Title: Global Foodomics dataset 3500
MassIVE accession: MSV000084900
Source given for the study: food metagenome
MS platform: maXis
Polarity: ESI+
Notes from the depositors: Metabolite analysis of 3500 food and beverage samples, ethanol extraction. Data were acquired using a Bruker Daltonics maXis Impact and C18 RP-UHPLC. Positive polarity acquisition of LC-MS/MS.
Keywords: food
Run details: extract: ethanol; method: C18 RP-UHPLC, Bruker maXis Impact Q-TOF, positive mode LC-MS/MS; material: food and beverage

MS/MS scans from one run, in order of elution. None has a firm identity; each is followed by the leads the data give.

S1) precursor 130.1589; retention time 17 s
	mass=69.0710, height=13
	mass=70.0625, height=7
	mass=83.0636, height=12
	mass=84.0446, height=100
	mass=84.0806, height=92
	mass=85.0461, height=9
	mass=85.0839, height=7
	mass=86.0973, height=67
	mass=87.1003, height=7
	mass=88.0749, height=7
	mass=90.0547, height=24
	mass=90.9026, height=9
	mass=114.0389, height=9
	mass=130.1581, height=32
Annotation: Tentative composition C8H20N+. Some main peaks are unassigned, so the spectrum may be mixed.

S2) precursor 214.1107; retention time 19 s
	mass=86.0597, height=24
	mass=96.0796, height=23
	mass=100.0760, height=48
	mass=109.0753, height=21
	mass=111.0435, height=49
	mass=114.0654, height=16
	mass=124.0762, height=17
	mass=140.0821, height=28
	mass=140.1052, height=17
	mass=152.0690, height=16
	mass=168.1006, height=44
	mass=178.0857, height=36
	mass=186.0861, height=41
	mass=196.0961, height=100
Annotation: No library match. No formula scored well. Low-mass fragments fit 109.0753 C6H9N2+.

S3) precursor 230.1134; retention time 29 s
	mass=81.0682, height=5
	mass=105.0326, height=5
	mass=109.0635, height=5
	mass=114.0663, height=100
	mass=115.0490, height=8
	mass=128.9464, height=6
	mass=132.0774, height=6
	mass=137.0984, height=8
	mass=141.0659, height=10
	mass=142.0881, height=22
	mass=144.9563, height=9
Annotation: C9H16N3O4+; most likely C9H15N3O4 as [M+H]+. No structure assigned. This scan alone may not settle the call.
Fragment ions: 105.0326 C7H5O+ loss of C2H11N3O3; 114.0663 C4H8N3O+ loss of C5H8O3; 132.0774 C4H10N3O2+ loss of C5H6O2; 141.0659 C6H9N2O2+ loss of C3H7NO2

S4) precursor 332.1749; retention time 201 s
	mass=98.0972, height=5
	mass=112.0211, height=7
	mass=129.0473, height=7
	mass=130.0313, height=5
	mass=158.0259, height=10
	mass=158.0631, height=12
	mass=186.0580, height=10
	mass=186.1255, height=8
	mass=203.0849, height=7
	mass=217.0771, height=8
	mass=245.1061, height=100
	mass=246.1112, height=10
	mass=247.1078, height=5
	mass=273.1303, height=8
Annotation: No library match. No formula scored well. Low-mass fragments fit 98.0972 C6H12N+.

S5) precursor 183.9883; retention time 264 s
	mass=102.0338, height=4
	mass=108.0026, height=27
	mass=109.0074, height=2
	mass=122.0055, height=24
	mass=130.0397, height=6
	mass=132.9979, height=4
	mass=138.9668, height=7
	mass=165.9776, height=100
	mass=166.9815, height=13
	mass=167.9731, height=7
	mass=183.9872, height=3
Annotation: [M+H]+ of C7H5NOS2; best candidate, uncertain: 2-hydroxysulfanyl-1,3-benzothiazole, OSc1nc2ccccc2s1.
Candidates for C7H5NOS2 [M+H]+, with the chance of each: 0.60 2-hydroxysulfanyl-1,3-benzothiazole, OSc1nc2ccccc2s1; 0.40 something else
Fragment ions: 108.0026 C6H4S+•; 122.0055 C6H4NS+ loss of CH2OS; 165.9776 C7H4NS2+ loss of H2O; 183.9872 C7H6NOS2+ precursor

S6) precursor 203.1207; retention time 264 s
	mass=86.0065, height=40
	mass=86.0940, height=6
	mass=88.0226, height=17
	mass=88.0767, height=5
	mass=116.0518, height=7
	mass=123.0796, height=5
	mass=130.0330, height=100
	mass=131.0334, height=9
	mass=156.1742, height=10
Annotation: [M+H]+ of C9H18N2OS, probably N,N-diethylmorpholine-4-carbothioamide, CCN(CC)C(=S)N1CCOCC1. Likely class: Oxazinanes.
Candidates for C9H18N2OS [M+H]+, with the chance of each: 0.78 N,N-diethylmorpholine-4-carbothioamide, CCN(CC)C(=S)N1CCOCC1; 0.22 something else
Fragment ions: 86.0065 C3H4NS+ loss of C6H15NO; 130.0330 C5H8NOS+ loss of C4H11N

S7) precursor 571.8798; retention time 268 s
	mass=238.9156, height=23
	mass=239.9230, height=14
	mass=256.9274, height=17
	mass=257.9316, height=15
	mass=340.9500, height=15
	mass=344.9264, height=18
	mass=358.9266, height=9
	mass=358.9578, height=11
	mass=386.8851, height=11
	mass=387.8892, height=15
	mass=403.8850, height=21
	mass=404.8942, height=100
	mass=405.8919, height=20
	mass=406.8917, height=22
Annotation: Likely inorganic or metal-containing ion.

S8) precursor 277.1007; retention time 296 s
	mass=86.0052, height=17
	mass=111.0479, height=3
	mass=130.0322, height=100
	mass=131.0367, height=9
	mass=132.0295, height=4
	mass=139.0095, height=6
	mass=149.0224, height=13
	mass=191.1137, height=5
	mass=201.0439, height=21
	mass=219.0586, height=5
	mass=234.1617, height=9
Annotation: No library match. Candidate ion formulas, none certain: C14H17N2O2S+, score 0.51. If right, neutral C14H16N2O2S, [M+H]+. Assuming C14H17N2O2S+: main product ions: 219.0586 C11H11N2OS+, 130.0322 C5H8NOS+, 86.0052 C3H4NS+.

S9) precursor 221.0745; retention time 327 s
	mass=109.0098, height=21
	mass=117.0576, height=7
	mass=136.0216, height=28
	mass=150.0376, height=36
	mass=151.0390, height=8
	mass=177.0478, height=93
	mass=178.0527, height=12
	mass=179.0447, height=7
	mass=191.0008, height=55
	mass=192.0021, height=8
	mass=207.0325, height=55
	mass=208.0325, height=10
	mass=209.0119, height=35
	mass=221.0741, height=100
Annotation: [M+H]+ of C11H12N2OS; best candidate, uncertain: 2-(4-Morpholinyl)benzothiazole, c1ccc2sc(N3CCOCC3)nc2c1.
Candidates for C11H12N2OS [M+H]+, with the chance of each: 0.60 2-(4-Morpholinyl)benzothiazole, c1ccc2sc(N3CCOCC3)nc2c1; 0.40 something else
Fragment ions: 109.0098 C6H5S+ loss of C5H8N2O; 136.0216 C7H6NS+ loss of C4H7NO; 150.0376 C8H8NS+ loss of C3H5NO; 177.0478 C9H9N2S+ loss of C2H4O; 221.0741 C11H13N2OS+ precursor

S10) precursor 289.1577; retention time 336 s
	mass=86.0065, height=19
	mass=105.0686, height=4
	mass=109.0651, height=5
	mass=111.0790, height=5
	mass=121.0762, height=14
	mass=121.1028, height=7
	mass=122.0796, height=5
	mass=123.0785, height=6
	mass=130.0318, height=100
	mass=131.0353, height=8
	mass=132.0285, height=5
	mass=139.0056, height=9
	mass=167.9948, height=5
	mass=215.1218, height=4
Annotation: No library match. Candidate ion formulas, none certain: C13H25N2O3S+, score 0.08.

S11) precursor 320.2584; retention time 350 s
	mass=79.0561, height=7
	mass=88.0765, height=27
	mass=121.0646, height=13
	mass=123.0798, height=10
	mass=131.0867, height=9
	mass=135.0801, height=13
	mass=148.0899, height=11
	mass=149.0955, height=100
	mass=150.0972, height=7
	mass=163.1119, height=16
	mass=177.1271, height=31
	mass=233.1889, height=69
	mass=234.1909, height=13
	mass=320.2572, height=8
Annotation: C20H34NO2+; most likely C20H33NO2 as [M+H]+. No structure assigned.
Fragment ions: 88.0765 C4H10NO+; 121.0646 C8H9O+ loss of C12H25NO; 135.0801 C9H11O+ loss of C11H23NO; 149.0955 C10H13O+ loss of C10H21NO; 163.1119 C11H15O+ loss of C9H19NO; 177.1271 C12H17O+ loss of C8H17NO; 233.1889 C16H25O+ loss of C4H9NO; 320.2572 C20H34NO2+ precursor

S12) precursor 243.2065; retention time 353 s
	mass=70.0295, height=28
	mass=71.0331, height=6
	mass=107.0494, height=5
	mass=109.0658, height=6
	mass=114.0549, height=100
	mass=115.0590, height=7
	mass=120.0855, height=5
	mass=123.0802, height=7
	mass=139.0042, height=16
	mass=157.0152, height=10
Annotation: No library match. Candidate ion formulas, none certain: C13H27N2O2+, score 0.49. Low-mass fragments fit 114.0549 C5H8NO2+, 70.0295 C3H4NO+.

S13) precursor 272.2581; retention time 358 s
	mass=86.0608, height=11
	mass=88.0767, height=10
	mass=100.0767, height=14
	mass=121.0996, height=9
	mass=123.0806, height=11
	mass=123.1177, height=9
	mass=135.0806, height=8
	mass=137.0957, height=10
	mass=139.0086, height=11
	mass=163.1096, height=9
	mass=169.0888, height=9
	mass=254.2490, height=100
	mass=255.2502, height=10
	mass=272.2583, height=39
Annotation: Tentative composition C16H34NO2+.
Fragment ions: 86.0608 C4H8NO+ loss of C12H26O; 123.1177 C9H15+ loss of C7H19NO2; 137.0957 C9H13O+ loss of C7H21NO; 254.2490 C16H32NO+ loss of H2O; 272.2583 C16H34NO2+ precursor

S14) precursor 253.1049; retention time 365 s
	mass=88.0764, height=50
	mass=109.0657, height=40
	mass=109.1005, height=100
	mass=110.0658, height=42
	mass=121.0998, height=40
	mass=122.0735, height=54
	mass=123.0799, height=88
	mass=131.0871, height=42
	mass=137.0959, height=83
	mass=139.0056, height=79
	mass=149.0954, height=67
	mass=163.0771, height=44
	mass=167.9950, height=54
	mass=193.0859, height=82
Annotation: Tentative composition C11H18NaO5+.
Fragment ions: 109.0657 C7H9O+ loss of C4H9NaO4; 109.1005 C8H13+ loss of C3H5NaO5; 122.0735 C8H10O+•; 137.0959 C9H13O+ loss of C2H5NaO4; 149.0954 C10H13O+ loss of CH5NaO4; 193.0859 C11H13O3+ loss of H5NaO2

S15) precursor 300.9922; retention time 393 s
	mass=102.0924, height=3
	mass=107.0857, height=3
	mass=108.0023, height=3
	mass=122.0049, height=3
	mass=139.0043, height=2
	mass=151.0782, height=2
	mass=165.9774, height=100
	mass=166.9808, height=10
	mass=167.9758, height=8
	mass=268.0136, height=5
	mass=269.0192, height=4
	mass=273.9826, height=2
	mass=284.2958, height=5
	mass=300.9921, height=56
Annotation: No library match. Candidate ion formulas, none certain: C10H6FN2O6S+, score 0.64. If right, neutral C10H5FN2O6S, [M+H]+.

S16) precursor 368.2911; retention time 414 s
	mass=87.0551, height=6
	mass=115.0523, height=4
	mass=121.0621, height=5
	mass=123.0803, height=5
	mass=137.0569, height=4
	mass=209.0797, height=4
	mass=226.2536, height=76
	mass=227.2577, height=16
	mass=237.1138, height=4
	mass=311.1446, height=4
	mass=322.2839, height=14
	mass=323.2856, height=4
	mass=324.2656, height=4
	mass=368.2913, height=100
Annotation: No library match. Candidate ion formulas, none certain: C20H38N3O3+, score 0.85. If right, neutral C20H37N3O3, [M+H]+. Assuming C20H38N3O3+: fragments: 324.2656 C18H34N3O2+, 322.2839 C19H36N3O+, 226.2536 C15H32N+, 87.0551 C3H7N2O+. Neutral losses: CH2O2 to 322.2839.

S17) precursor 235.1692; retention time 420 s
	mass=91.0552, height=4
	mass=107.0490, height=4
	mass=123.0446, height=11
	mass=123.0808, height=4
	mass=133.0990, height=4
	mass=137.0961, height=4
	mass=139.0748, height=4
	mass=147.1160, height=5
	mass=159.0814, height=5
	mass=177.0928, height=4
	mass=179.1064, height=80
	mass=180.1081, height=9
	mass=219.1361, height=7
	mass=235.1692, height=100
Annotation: [M+H]+ of C15H22O2, probably 3,5-Ditert-butyl-4-hydroxybenzaldehyde, CC(C)(C)c1cc(C=O)cc(C(C)(C)C)c1O.
Candidates for C15H22O2 [M+H]+, with the chance of each: 0.88 3,5-Ditert-butyl-4-hydroxybenzaldehyde, CC(C)(C)c1cc(C=O)cc(C(C)(C)C)c1O; 0.05 3,5-Di-tert-butylsalicylaldehyde, CC(C)(C)c1cc(C=O)c(O)c(C(C)(C)C)c1; 0.07 something else
Fragment ions: 91.0552 C7H7+ benzyl/tropylium; 107.0490 C7H7O+ loss of C8H16O; 137.0961 C9H13O+ loss of C6H10O; 139.0748 C8H11O2+ loss of C7H12; 147.1160 C11H15+ loss of C4H8O2; 179.1064 C11H15O2+ loss of C4H8; 235.1692 C15H23O2+ precursor

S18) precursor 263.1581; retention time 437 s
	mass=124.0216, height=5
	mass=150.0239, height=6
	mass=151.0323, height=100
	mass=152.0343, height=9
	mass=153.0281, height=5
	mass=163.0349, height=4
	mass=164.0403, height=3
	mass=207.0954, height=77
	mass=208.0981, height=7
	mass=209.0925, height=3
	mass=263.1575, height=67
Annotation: [M+H]+ of C15H22N2S; best candidate, uncertain: N,N-dibutyl-1,3-benzothiazol-2-amine, CCCCN(CCCC)c1nc2ccccc2s1.
Candidates for C15H22N2S [M+H]+, with the chance of each: 0.52 N,N-dibutyl-1,3-benzothiazol-2-amine, CCCCN(CCCC)c1nc2ccccc2s1; 0.04 N,N-bis(2-methylpropyl)-1,3-benzothiazol-2-amine, CC(C)CN(CC(C)C)c1nc2ccccc2s1; 0.44 something else
Fragment ions: 124.0216 C6H6NS+ loss of C9H17N; 151.0323 C7H7N2S+ loss of C8H16; 207.0954 C11H15N2S+ loss of C4H8; 263.1575 C15H23N2S+ precursor

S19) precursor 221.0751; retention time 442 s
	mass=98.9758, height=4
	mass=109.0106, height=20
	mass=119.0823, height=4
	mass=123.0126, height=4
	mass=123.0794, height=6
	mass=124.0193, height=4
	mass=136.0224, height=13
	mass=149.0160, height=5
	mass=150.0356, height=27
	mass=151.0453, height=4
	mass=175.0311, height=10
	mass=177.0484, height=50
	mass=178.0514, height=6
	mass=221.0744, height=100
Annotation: Tentative composition C11H13N2OS+. This spectrum alone may not be enough to confirm it.
Candidates for C11H12N2OS [M+H]+, with the chance of each: 0.35 2-(4-Morpholinyl)benzothiazole, c1ccc2sc(N3CCOCC3)nc2c1; 0.65 something else
Fragment ions: 109.0106 C6H5S+ loss of C5H8N2O; 136.0224 C7H6NS+ loss of C4H7NO; 149.0160 C7H5N2S+ loss of C4H8O; 177.0484 C9H9N2S+ loss of C2H4O; 221.0744 C11H13N2OS+ precursor

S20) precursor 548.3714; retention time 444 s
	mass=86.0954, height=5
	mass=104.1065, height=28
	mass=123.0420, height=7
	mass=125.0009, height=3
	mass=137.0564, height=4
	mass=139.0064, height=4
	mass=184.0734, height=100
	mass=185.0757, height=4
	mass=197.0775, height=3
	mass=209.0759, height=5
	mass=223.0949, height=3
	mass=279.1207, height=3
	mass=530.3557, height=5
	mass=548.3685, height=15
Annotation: C28H55NO7P+; most likely C28H54NO7P as [M+H]+. No structure assigned.
Fragment ions: 86.0954 C5H12N+; 104.1065 C5H14NO+; 184.0734 C5H15NO4P+; 548.3685 C28H55NO7P+ precursor

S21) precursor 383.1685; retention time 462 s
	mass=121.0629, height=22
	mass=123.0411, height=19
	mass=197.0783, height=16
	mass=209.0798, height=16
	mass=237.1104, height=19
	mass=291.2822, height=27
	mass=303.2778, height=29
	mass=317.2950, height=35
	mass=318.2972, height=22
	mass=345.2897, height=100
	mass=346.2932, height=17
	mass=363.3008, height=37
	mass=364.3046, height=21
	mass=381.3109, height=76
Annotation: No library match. No formula scored well. Neutral losses: C6H10O4 to 237.1104.

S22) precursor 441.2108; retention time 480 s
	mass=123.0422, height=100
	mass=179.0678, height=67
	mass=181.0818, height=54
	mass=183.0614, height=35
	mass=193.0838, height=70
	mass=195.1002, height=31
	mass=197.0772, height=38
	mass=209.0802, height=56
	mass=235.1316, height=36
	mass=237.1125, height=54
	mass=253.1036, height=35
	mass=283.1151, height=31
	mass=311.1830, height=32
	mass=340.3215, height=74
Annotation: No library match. No formula scored well.

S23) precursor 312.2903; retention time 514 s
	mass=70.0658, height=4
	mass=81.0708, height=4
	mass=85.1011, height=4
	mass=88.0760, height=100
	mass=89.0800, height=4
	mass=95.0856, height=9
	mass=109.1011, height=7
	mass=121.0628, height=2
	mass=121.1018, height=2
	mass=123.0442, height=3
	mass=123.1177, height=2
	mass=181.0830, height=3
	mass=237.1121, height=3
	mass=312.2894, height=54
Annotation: C19H38NO2+; most likely C19H37NO2 as [M+H]+. No structure assigned. This scan alone may not settle the call.
Fragment ions: 85.1011 C6H13+; 88.0760 C4H10NO+; 95.0856 C7H11+; 109.1011 C8H13+; 312.2894 C19H38NO2+ precursor

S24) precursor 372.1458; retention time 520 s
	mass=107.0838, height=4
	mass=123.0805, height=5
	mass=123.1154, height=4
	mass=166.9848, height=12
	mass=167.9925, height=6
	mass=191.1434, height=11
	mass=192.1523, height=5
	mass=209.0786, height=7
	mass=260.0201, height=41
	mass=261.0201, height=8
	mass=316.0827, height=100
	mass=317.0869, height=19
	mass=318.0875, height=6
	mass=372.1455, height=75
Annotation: C21H26NOS2+; most likely C21H25NOS2 as [M+H]+. No structure assigned.
Candidates for C21H25NOS2 [M+H]+, with the chance of each: 0.19 CC(C)(C)c1cc(Sc2nc3ccccc3s2)cc(C(C)(C)C)c1O (in silico); 0.04 CC(C)(C)c1cc(Sc2nc3ccccc3s2)c(O)c(C(C)(C)C)c1 (in silico); 0.77 something else
Fragment ions: 166.9848 C7H5NS2+•; 191.1434 C13H19O+ loss of C8H7NS2; 260.0201 C13H10NOS2+ loss of C8H16; 316.0827 C17H18NOS2+ loss of C4H8; 372.1455 C21H26NOS2+ precursor

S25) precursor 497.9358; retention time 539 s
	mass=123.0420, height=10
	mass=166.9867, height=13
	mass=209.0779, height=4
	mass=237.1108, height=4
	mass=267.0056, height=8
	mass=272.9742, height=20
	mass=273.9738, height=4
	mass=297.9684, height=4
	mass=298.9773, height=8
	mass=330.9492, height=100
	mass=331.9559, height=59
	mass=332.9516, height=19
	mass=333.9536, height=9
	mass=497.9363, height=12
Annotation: Likely inorganic or metal-containing ion. This scan alone may not settle the call.

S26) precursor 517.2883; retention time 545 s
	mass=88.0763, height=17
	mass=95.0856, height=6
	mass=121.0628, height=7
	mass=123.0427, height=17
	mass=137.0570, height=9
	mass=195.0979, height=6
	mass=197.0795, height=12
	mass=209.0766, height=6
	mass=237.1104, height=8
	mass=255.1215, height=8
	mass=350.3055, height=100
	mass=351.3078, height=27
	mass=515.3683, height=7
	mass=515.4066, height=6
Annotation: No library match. No formula scored well. Low-mass fragments fit 95.0856 C7H11+, 88.0763 C4H10NO+.

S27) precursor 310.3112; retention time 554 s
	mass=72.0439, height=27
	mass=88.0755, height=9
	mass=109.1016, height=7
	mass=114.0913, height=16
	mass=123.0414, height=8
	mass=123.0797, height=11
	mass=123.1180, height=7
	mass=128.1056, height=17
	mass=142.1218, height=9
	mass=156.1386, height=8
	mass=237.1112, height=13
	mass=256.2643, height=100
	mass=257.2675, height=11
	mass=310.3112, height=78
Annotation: C20H40NO+; most likely C20H39NO as [M+H]+. No structure assigned.
Candidates for C20H41NO2 [M+H-H2O]+, with the chance of each: 0.09 (2-amino-2-methylpropyl) hexadecanoate, CCCCCCCCCCCCCCCC(=O)OCC(C)(C)N; 0.91 something else
Fragment ions: 72.0439 C3H6NO+; 88.0755 C4H10NO+; 109.1016 C8H13+; 114.0913 C6H12NO+ loss of C14H28; 142.1218 C8H16NO+ loss of C12H24; 156.1386 C9H18NO+ loss of C11H22; 256.2643 C16H34NO+ loss of C4H6; 310.3112 C20H40NO+ precursor

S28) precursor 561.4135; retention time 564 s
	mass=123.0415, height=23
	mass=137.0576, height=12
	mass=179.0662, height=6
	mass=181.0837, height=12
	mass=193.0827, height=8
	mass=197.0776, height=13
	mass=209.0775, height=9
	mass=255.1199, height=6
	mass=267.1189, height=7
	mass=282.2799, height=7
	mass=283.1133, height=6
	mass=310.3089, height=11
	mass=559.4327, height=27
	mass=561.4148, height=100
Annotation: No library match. No formula scored well.

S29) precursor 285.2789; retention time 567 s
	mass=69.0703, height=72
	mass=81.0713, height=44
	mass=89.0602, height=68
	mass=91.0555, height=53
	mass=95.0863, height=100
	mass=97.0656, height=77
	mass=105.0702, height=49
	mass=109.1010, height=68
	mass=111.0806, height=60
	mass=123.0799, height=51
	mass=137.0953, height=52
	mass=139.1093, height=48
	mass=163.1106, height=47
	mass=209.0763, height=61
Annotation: Tentatively stearic acid, CCCCCCCCCCCCCCCCCC(=O)O or a related isomer (C18H36O2, [M+H]+).
